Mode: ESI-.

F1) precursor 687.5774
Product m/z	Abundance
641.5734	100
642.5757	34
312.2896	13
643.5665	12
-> Likely inorganic or metal-containing ion. Estimated probability 0.80. Retention time: 10.7 min.

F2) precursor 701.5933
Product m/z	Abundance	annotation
641.5734	100	C39H77O6- (C2H4O2 lost)
642.5754	65
227.2022	12	C14H27O2-
643.5822	10
312.2903	6
329.2902	4
516.2941	4
-> Best ion formula, uncertain: C41H81O8-. This ion alone may not settle the call. Estimated probability 0.59. Retention time: 10.8 min.

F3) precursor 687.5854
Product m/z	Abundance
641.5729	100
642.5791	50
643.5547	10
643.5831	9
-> Likely inorganic or metal-containing ion. Estimated probability 0.80. Retention time: 10.9 min.

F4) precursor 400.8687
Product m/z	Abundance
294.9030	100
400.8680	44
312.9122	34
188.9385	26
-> Likely inorganic or metal-containing ion. Estimated probability 0.80. Retention time: 12.0 min.

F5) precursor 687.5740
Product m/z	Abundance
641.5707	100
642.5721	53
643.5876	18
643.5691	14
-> Likely inorganic or metal-containing ion. Estimated probability 0.80. Retention time: 10.7 min.

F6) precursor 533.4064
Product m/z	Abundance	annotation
473.3851	100	C27H53O6- (C2H4O2 lost)
474.3873	47
475.3865	7
-> Best ion formula, uncertain: C29H57O8-. This ion alone may not settle the call. Estimated probability 0.83. Retention time: 10.6 min.

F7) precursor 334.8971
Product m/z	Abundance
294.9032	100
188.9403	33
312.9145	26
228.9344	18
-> Likely inorganic or metal-containing ion. Estimated probability 0.80. Retention time: 12.0 min.

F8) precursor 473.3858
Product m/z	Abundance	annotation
473.3844	100	C27H53O6- precursor
387.2773	21
219.0871	19	C9H15O6-
457.3553	13	C26H49O6- (CH4 lost)
-> Ion formula C27H53O6-; adduct and structure open. This scan alone may not settle the call. Estimated probability 0.92. Retention time: 10.8 min.

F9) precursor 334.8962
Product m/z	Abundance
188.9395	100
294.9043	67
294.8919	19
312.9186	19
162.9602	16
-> Likely inorganic or metal-containing ion. Estimated probability 0.80. Retention time: 11.9 min.

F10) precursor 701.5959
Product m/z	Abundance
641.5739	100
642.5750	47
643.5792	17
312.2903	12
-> Mass differences fit C2H4O2 to 641.5739. Tentative formulas, best first: C40H82N2O5P-, score 0.09. Retention time: 10.9 min.

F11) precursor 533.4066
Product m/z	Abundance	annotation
473.3858	100	C27H53O6- (C2H4O2 lost)
474.3889	34
475.3868	6
-> Best ion formula, uncertain: C29H57O8-. This ion alone may not settle the call. Estimated probability 0.68. Retention time: 10.8 min.

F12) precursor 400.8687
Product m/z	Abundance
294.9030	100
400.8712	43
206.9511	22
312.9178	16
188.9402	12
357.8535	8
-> Likely inorganic or metal-containing ion. Estimated probability 0.80. Retention time: 12.0 min.

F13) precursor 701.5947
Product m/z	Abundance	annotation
641.5736	100	C39H77O6- (C2H4O2 lost)
642.5753	48
643.5716	10
255.2326	7	C16H31O2-
227.2015	4	C14H27O2-
-> Best ion formula, uncertain: C41H81O8-. This ion alone may not settle the call. Estimated probability 0.51. Retention time: 10.8 min.

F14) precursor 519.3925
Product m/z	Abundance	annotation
473.3849	100	C27H53O6- (CH2O2 lost)
474.3896	41
219.0909	6
387.2773	5
126.9079	4
-> Best ion formula, uncertain: C28H55O8-. This scan alone may not settle the call. Estimated probability 0.84. Retention time: 10.7 min.

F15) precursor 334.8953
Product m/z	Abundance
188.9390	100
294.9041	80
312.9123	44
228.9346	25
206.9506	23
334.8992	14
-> Likely inorganic or metal-containing ion. Estimated probability 0.80. Retention time: 12.0 min.

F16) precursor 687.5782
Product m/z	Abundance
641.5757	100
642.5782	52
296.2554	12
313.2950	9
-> Likely inorganic or metal-containing ion. Estimated probability 0.80. Retention time: 10.7 min.

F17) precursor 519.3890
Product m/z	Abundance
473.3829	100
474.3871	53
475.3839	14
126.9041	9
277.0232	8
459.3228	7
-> Best ion formula, uncertain: C28H55O8-. This scan alone may not settle the call. Retention time: 10.7 min.

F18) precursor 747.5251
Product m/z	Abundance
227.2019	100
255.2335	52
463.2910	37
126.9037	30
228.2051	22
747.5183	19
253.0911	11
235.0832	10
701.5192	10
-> No confident match or formula. Retention time: 10.7 min.

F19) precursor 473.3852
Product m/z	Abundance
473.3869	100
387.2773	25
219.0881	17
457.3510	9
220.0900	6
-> Ion formula C27H53O6-; adduct and structure open. This scan alone may not settle the call. Retention time: 10.7 min.

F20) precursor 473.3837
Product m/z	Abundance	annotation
473.3852	100	C27H53O6- precursor
457.3527	16	C26H49O6- (CH4 lost)
387.2752	11	C21H39O6- (C6H14 lost)
219.0915	8
416.0265	5
-> Ion formula C27H53O6-; adduct and structure open. This scan alone may not settle the call. Estimated probability 0.92. Retention time: 10.7 min.

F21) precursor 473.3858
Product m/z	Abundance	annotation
473.3841	100	C27H53O6- precursor
457.3542	12	C26H49O6- (CH4 lost)
219.0878	9	C9H15O6-
220.0883	4
-> Ion formula C27H53O6-; adduct and structure open. This scan alone may not settle the call. Estimated probability 0.92. Retention time: 10.8 min.

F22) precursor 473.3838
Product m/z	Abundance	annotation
473.3852	100	C27H53O6- precursor
387.2738	8	C21H39O6- (C6H14 lost)
457.3555	6	C26H49O6- (CH4 lost)
459.3585	5
-> Ion formula C27H53O6-; adduct and structure open. This scan alone may not settle the call. Estimated probability 0.92. Retention time: 10.6 min.

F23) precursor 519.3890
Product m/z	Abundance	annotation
473.3852	100	C27H53O6- (CH2O2 lost)
474.3867	39
475.3803	7
475.3954	6
473.4257	6
-> Best ion formula, uncertain: C28H55O8-. This scan alone may not settle the call. Estimated probability 0.84. Retention time: 10.6 min.

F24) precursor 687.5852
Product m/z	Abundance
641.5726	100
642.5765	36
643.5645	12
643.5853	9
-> Likely inorganic or metal-containing ion. Estimated probability 0.80. Retention time: 10.9 min.

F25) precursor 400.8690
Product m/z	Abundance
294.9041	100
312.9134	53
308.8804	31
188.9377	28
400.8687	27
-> Likely inorganic or metal-containing ion. Estimated probability 0.80. Retention time: 11.9 min.

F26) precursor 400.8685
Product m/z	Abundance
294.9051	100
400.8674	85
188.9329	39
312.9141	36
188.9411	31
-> Likely inorganic or metal-containing ion. Estimated probability 0.80. Retention time: 12.0 min.

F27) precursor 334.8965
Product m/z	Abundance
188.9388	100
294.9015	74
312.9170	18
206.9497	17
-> Likely inorganic or metal-containing ion. Estimated probability 0.80. Retention time: 11.9 min.

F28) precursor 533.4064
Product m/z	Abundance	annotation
473.3849	100	C27H53O6- (C2H4O2 lost)
474.3870	39
475.3922	7
475.3845	5
-> Best ion formula, uncertain: C29H57O8-. This ion alone may not settle the call. Estimated probability 0.53. Retention time: 10.7 min.

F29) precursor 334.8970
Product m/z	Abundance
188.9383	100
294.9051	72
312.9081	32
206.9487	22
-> Likely inorganic or metal-containing ion. Estimated probability 0.80. Retention time: 12.0 min.

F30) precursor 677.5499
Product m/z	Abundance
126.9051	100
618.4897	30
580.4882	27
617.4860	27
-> Best ion formula, uncertain: C39H78ClO6-. This ion alone may not settle the call. Retention time: 10.8 min.

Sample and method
Mass spectrometer: Bruker timsTOF
Run type: blank
Data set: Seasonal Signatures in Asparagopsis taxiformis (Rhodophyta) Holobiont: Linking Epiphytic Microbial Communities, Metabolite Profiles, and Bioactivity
